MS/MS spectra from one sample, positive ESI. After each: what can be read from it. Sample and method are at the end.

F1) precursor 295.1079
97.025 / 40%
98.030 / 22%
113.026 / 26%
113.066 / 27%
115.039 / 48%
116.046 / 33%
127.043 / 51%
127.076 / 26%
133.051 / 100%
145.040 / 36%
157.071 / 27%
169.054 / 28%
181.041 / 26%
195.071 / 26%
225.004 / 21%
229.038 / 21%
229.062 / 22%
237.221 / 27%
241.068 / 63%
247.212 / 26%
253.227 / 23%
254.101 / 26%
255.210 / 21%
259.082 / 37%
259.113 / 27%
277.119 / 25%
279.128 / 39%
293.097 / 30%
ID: Small ions: 127.076 C7H11O2+, 115.039 C5H7O3+. Retention 152 s.

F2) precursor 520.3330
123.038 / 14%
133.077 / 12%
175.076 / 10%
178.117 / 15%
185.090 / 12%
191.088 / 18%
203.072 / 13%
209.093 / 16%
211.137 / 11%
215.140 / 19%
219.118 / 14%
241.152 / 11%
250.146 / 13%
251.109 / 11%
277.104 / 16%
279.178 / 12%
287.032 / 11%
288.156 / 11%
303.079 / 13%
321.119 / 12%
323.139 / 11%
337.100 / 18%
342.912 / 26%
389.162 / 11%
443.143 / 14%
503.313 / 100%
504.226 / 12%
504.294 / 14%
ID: Best ion formula, uncertain: C22H50NO12+. A better scan would help confirm this. Retention 153 s.

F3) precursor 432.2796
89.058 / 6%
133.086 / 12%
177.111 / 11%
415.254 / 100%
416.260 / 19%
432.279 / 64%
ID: [M+NH4]+ of C18H38O10, probably Nonaethylene glycol, OCCOCCOCCOCCOCCOCCOCCOCCOCCO. Retention 153 s.
Structure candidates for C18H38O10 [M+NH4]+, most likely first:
Nonaethylene glycol, OCCOCCOCCOCCOCCOCCOCCOCCOCCO: 85%
something else: 15%
Peaks:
133.086 C6H13O3+ (piece *CCOCCOCCO)
177.111 C8H17O4+ (piece *CCOCCOCCOCCO)
415.254 C18H39O10+ loss of NH3
432.279 precursor

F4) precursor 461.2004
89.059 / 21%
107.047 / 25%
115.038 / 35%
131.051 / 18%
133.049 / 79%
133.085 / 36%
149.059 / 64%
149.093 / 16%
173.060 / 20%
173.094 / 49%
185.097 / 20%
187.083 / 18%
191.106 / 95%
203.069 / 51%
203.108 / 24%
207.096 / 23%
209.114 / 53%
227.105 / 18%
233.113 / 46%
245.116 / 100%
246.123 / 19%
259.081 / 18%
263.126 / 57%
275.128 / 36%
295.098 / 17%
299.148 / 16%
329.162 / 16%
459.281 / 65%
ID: [M+H]+ of C21H32O11; probably CC(CCc1ccc(O)cc1)OC1OC(COC2OCC(O)(CO)C2O)C(O)C(O)C1O or a near isomer. Retention 153 s.
Structure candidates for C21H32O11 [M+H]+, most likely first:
CC(CCc1ccc(O)cc1)OC1OC(COC2OCC(O)(CO)C2O)C(O)C(O)C1O: 16%
something else: 84%
Peaks:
89.059 C4H9O2+
115.038 C5H7O3+
133.049 C5H9O4+
133.085 C6H13O3+
149.059 C9H9O2+
173.060 C11H9O2+
191.106 C12H15O2+
203.069 C12H11O3+
203.108 C13H15O2+
227.105 C15H15O2+
245.116 C15H17O3+
259.081 C11H15O7+
263.126 C15H19O4+ loss of C6H14O7
299.148 C15H23O6+ loss of C6H10O5
329.162 C16H25O7+ loss of C5H8O4

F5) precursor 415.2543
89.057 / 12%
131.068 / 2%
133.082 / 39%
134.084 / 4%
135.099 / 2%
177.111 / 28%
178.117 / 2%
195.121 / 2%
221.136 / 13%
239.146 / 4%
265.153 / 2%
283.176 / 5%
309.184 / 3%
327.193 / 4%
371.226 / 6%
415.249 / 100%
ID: The ion is C18H39O10+. A better scan would help confirm this. Retention 155 s.

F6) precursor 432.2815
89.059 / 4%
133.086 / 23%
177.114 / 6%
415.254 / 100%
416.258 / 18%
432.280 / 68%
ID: [M+NH4]+ of C18H38O10, probably Nonaethylene glycol, OCCOCCOCCOCCOCCOCCOCCOCCOCCO. Retention 155 s.
Structure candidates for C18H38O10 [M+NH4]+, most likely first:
Nonaethylene glycol, OCCOCCOCCOCCOCCOCCOCCOCCOCCO: 87%
something else: 13%
Peaks:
89.059 C4H9O2+ (piece *CCOCCO)
133.086 C6H13O3+ (piece *CCOCCOCCO)
415.254 C18H39O10+ loss of NH3
432.280 precursor

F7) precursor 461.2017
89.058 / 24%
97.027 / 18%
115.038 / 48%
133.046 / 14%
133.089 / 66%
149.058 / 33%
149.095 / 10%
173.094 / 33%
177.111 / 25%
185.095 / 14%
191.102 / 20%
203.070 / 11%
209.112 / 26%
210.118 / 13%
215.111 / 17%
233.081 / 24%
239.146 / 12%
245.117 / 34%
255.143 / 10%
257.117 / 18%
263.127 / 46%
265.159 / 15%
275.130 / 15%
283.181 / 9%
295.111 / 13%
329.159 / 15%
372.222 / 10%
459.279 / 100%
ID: The ion is C21H33O11+. A better scan would help confirm this. Much of the strong signal is not assigned to this ion. Retention 155 s.

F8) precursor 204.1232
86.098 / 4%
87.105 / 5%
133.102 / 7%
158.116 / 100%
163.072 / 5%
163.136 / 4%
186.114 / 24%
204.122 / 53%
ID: The ion is C9H18NO4+. A better scan would help confirm this. Retention 155 s.

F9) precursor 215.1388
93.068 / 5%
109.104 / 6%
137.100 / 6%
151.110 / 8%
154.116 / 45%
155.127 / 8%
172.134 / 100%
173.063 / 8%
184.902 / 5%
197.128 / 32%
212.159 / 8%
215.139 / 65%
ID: [M+H]+ of C10H18N2O3; best candidate, uncertain: Dethiobiotin, CC1NC(=O)NC1CCCCCC(=O)O. A better scan would help confirm this. Retention 155 s.
Structure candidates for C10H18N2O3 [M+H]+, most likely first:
Dethiobiotin, CC1NC(=O)NC1CCCCCC(=O)O: 69%
something else: 31%
Peaks:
172.134 C9H18NO2+ loss of HNCO
197.128 C10H17N2O2+ loss of H2O
215.139 precursor

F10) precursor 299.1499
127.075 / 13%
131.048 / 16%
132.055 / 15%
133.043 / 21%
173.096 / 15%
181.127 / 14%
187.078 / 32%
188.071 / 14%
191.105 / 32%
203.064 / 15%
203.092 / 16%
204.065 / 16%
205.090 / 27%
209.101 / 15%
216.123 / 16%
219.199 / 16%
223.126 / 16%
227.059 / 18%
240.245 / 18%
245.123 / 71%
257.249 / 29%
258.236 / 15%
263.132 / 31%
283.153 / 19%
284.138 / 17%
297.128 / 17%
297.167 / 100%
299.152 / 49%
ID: Best ion formula, uncertain: C15H23O6+. A better scan would help confirm this. Much of the strong signal is not assigned to this ion. Retention 155 s.

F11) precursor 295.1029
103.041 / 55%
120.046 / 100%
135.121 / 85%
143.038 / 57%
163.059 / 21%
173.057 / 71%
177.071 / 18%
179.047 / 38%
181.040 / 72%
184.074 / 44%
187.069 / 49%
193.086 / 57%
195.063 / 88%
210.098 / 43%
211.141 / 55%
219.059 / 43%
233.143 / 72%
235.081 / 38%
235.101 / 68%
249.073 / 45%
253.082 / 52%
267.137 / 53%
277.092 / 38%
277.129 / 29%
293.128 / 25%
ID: Losses from the precursor: H2O to 277.092, C2H4O2 to 235.081. Retention 155 s.

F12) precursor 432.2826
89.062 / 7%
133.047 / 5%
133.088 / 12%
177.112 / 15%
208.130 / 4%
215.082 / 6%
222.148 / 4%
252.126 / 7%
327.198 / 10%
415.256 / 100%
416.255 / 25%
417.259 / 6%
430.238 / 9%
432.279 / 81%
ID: Best ion formula, uncertain: C22H39N3NaO4+. Retention 156 s.
Peaks:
222.148 C13H20NO2+
415.256 C22H36N2NaO4+ loss of NH3
416.255 C21H35N3NaO4+ loss of CH4
432.279 precursor

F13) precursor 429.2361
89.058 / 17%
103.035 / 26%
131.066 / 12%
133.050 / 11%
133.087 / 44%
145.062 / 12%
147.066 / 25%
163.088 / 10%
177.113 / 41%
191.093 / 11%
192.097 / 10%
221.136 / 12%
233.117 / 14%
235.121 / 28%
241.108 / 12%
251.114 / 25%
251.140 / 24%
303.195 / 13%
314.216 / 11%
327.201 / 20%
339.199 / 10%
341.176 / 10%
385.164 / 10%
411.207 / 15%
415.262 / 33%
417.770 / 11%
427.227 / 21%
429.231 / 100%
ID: Best ion formula, uncertain: C18H37O11+. A better scan would help confirm this. Retention 157 s.

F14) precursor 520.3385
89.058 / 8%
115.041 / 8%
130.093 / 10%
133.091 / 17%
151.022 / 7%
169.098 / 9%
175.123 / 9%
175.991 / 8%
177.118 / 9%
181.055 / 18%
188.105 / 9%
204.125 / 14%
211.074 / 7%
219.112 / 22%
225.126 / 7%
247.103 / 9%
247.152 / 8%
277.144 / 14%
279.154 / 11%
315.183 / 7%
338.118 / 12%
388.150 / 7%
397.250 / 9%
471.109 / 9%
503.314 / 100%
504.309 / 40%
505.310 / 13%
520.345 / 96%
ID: Tentative formulas, best first: C25H50N3O6S+ (83% of fragment height). Losses from the precursor: NH3 to 503.314. Retention 157 s.

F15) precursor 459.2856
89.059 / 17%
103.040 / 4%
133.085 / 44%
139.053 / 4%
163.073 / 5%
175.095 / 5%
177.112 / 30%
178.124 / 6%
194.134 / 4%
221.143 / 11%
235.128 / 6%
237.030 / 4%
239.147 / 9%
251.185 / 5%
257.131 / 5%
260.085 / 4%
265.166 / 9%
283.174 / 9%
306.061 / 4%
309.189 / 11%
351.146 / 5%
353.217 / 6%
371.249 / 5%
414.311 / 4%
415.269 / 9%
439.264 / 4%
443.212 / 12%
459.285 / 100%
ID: Small ions: 89.059 C4H9O2+. Possible markers: 89.059 (polyethylene glycol unit). Retention 158 s.

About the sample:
Organism: Homo sapiens
Mass spectrometer: maXis
Preparation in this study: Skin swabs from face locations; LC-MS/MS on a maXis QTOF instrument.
Material: facial skin swab
Treatment: Colgate facial cleanser
Time: day 1, 4 hours after first use
Project: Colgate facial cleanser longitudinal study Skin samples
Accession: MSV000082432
